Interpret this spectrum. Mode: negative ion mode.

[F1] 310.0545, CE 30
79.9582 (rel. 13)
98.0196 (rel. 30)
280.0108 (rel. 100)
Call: Best ion formula, uncertain: C11H11F3NO6-. This ion alone may not settle the call. Much of the strong signal is not assigned to this ion. The spectrum may be mixed. RT 1.3 min.

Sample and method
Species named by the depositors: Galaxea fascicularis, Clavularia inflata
Mass spectrometer: ABI Sciex 6600 TripleTOF
Method: HILIC, negative mode
Material: whole coral holobiont
Treatment: control (27 °C)
Time: 72 h
Dataset: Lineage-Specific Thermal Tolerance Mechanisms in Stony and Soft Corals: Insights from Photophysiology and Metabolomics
